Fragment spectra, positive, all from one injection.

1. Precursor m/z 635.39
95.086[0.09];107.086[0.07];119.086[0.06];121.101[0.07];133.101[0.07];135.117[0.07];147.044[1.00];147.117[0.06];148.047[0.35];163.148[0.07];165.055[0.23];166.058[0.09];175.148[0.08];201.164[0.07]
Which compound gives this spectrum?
Fragments with one fitting formula: 163.148 C12H19+, 119.086 C9H11+, 107.086 C8H11+, 95.086 C7H11+. Formula: undetermined. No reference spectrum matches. RT 6.5 min.

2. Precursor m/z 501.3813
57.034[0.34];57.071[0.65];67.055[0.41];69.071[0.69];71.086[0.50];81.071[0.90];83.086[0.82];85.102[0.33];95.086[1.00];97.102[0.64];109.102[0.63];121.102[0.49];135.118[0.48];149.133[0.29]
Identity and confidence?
Fragments with one fitting formula: 149.133 C11H17+, 109.102 C8H13+, 97.102 C7H13+, 95.086 C7H11+, 85.102 C6H13+, 83.086 C6H11+, 81.071 C6H9+, 71.086 C5H11+, 69.071 C5H9+, 67.055 C5H7+, 57.071 C4H9+, 57.034 C3H5O+. Formula: undetermined. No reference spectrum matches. RT 6.6 min.

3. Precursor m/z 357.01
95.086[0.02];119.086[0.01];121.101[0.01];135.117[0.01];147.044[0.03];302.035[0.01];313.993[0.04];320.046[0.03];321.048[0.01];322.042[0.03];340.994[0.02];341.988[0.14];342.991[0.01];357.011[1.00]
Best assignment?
Tentative composition C16H13Cl2O5+. The selected precursor is its M+2 isotope peak. RT 6.5 min.

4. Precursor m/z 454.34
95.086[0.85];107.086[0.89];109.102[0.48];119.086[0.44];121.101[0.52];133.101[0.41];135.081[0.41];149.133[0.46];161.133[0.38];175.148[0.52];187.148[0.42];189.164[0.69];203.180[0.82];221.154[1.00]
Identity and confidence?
Ion formula C30H45O3+; adduct and structure open. The selected precursor is its M+1 isotope peak. Estimated probability 0.98. RT 6.6 min.

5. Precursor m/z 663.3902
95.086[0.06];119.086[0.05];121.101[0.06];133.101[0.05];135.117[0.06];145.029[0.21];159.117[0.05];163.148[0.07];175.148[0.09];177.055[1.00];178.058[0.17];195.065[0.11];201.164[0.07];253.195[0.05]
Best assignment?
Fragments with one fitting formula: 163.148 C12H19+, 119.086 C9H11+, 95.086 C7H11+. Formula: undetermined. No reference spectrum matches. RT 6.5 min.

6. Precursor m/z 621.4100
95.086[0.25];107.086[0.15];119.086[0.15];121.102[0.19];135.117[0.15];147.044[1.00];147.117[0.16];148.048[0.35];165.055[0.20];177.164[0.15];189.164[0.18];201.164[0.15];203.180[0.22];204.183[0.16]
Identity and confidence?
Fragments with one fitting formula: 119.086 C9H11+, 107.086 C8H11+, 95.086 C7H11+. Formula: undetermined. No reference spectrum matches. RT 6.5 min.

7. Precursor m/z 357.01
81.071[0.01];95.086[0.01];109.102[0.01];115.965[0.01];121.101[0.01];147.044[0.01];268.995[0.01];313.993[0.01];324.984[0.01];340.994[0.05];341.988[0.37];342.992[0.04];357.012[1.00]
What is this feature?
Formula: undetermined. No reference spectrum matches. RT 6.9 min.

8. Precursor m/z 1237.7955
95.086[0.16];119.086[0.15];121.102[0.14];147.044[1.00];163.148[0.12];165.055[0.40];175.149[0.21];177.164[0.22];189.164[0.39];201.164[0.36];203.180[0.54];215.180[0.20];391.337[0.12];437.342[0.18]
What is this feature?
Fragments with one fitting formula: 163.148 C12H19+, 119.086 C9H11+, 95.086 C7H11+. Formula: undetermined. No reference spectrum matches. RT 6.5 min.

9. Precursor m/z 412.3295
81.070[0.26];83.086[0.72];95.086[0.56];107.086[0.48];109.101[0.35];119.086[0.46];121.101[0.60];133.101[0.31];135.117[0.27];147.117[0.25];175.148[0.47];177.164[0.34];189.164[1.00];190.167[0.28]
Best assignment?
Tentative composition C28H43O2+. The selected precursor is its M+1 isotope peak. Estimated probability 0.70. RT 6.6 min.

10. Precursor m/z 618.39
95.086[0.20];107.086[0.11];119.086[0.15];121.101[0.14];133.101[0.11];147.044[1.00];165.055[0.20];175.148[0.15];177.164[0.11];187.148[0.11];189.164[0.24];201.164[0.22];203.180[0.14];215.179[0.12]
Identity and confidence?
Fragments with one fitting formula: 119.086 C9H11+, 107.086 C8H11+, 95.086 C7H11+. Formula: undetermined. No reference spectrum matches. RT 6.5 min.

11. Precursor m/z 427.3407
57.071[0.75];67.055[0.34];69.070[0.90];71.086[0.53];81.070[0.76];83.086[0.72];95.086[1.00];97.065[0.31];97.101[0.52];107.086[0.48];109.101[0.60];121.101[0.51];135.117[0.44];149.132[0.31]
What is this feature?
Fragments with one fitting formula: 149.132 C11H17+, 109.101 C8H13+, 107.086 C8H11+, 97.101 C7H13+, 97.065 C6H9O+, 95.086 C7H11+, 83.086 C6H11+, 81.070 C6H9+, 71.086 C5H11+, 69.070 C5H9+, 67.055 C5H7+, 57.071 C4H9+. Formula: undetermined. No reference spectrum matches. RT 6.9 min.

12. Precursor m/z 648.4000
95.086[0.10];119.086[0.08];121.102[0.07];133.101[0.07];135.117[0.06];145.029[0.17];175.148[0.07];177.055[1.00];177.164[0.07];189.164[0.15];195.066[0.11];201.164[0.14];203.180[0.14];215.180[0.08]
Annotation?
Fragments with one fitting formula: 119.086 C9H11+, 95.086 C7H11+. Formula: undetermined. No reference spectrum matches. RT 6.7 min.

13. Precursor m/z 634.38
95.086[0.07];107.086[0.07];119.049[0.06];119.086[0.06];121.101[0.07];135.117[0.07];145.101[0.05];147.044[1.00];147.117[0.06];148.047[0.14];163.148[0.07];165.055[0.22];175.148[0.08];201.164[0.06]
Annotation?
Tentative composition C39H53O7+. The selected precursor is its M+1 isotope peak. Estimated probability 0.55. RT 6.5 min.

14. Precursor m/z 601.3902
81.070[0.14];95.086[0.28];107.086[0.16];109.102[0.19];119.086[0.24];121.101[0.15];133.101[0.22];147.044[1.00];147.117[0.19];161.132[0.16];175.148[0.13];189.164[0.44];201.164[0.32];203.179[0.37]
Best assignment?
Fragments with one fitting formula: 119.086 C9H11+, 109.102 C8H13+, 107.086 C8H11+, 95.086 C7H11+, 81.070 C6H9+. Formula: undetermined. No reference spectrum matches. RT 6.4 min.

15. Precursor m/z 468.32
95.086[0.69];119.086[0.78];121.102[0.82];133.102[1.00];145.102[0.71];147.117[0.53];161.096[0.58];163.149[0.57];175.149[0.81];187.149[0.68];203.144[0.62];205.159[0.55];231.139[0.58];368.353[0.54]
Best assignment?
Tentative composition C30H43O4+. The selected precursor is its M+1 isotope peak. Estimated probability 0.82. RT 6.8 min.

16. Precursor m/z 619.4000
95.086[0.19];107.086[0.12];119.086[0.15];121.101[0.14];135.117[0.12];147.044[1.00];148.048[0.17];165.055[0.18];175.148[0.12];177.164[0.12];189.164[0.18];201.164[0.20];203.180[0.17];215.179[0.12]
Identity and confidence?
Fragments with one fitting formula: 119.086 C9H11+, 107.086 C8H11+, 95.086 C7H11+. Formula: undetermined. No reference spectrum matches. RT 6.5 min.

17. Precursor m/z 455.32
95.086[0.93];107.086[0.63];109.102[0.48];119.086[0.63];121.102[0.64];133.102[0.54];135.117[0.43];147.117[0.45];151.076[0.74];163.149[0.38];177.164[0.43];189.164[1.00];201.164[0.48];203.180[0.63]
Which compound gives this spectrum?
Fragments with one fitting formula: 163.149 C12H19+, 119.086 C9H11+, 109.102 C8H13+, 107.086 C8H11+, 95.086 C7H11+. Formula: undetermined. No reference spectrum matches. RT 6.7 min.

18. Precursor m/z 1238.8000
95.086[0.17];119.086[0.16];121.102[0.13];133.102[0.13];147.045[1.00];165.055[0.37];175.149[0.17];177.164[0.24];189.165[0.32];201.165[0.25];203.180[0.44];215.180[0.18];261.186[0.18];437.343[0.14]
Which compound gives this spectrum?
Tentative composition C78H109O12+. The selected precursor is its M+1 isotope peak. Estimated probability 0.77. RT 6.6 min.

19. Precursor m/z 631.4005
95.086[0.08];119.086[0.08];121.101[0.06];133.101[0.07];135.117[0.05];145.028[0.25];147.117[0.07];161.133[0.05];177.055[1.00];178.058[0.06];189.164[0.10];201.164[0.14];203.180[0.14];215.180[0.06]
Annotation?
Fragments with one fitting formula: 119.086 C9H11+, 95.086 C7H11+. Formula: undetermined. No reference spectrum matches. RT 6.7 min.

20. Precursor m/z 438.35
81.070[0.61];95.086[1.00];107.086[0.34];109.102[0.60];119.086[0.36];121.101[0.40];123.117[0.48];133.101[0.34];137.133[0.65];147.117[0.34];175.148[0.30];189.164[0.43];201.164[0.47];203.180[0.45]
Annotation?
Fragments with one fitting formula: 137.133 C10H17+, 119.086 C9H11+, 109.102 C8H13+, 107.086 C8H11+, 95.086 C7H11+, 81.070 C6H9+. Formula: undetermined. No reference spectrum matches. RT 6.8 min.

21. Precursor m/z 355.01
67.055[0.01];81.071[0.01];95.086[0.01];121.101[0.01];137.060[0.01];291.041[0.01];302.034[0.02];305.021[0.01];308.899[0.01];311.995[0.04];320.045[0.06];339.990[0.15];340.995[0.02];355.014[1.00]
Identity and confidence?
Fragments with one fitting formula: 95.086 C7H11+, 81.071 C6H9+, 67.055 C5H7+. Formula: undetermined. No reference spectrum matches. RT 6.4 min.

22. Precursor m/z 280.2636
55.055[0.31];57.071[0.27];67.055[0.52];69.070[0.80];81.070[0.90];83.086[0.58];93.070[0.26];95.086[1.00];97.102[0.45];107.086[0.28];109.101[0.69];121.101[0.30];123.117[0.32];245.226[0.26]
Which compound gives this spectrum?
Fragments with one fitting formula: 109.101 C8H13+, 107.086 C8H11+, 97.102 C7H13+, 95.086 C7H11+, 93.070 C7H9+, 83.086 C6H11+, 81.070 C6H9+, 69.070 C5H9+, 67.055 C5H7+, 57.071 C4H9+, 55.055 C4H7+. Formula: undetermined. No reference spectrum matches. RT 6.9 min.

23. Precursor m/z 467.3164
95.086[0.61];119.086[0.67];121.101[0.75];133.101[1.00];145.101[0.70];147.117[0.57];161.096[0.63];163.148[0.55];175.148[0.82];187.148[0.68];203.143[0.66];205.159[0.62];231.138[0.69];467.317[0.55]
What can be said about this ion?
Fragments with one fitting formula: 163.148 C12H19+, 119.086 C9H11+, 95.086 C7H11+. Formula: undetermined. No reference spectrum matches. RT 6.7 min.

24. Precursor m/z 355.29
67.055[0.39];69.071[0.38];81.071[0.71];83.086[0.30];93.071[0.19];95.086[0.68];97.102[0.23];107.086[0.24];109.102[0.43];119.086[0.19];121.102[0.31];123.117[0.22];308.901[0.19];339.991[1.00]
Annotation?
Fragments with one fitting formula: 119.086 C9H11+, 109.102 C8H13+, 107.086 C8H11+, 97.102 C7H13+, 95.086 C7H11+, 93.071 C7H9+, 83.086 C6H11+, 81.071 C6H9+, 69.071 C5H9+, 67.055 C5H7+. Formula: undetermined. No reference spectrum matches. RT 6.9 min.

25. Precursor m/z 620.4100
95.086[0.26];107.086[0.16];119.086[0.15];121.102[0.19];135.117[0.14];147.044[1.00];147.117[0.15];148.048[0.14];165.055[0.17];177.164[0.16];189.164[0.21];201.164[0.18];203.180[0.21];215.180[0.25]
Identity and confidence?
Fragments with one fitting formula: 119.086 C9H11+, 107.086 C8H11+, 95.086 C7H11+. Formula: undetermined. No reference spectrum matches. RT 6.4 min.

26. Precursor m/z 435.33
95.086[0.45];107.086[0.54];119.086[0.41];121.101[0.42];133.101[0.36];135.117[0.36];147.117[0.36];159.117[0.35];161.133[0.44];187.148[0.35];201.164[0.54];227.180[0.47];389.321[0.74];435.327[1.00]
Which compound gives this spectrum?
Fragments with one fitting formula: 119.086 C9H11+, 107.086 C8H11+, 95.086 C7H11+. Formula: undetermined. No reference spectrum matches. RT 6.8 min.

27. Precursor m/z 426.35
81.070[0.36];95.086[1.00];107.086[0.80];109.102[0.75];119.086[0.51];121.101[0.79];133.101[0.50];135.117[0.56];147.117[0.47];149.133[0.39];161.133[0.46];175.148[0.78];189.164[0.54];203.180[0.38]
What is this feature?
Fragments with one fitting formula: 149.133 C11H17+, 119.086 C9H11+, 109.102 C8H13+, 107.086 C8H11+, 95.086 C7H11+, 81.070 C6H9+. Formula: undetermined. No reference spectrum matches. RT 6.6 min.

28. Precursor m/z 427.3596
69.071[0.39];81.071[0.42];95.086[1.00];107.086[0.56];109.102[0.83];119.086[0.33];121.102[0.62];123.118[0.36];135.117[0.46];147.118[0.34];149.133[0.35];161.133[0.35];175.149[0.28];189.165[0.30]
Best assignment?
Fragments with one fitting formula: 149.133 C11H17+, 119.086 C9H11+, 109.102 C8H13+, 107.086 C8H11+, 95.086 C7H11+, 81.071 C6H9+, 69.071 C5H9+. Formula: undetermined. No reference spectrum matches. RT 6.6 min.

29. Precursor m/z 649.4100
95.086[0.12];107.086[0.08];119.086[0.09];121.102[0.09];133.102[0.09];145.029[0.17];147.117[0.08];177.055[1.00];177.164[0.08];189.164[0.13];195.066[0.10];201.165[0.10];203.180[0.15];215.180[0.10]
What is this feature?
Fragments with one fitting formula: 119.086 C9H11+, 107.086 C8H11+, 95.086 C7H11+. Formula: undetermined. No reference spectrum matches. RT 6.6 min.

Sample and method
Organism or sample type: Euphorbiaceae
MS platform: Q-Exactive Plus
Preparation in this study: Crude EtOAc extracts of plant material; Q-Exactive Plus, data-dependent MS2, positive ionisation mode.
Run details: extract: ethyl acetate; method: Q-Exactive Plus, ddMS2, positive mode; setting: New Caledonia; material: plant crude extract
Project: New Caledonian Euphorbiaceae part1
Tags: euphorbiaceae, new-caledonia
Repository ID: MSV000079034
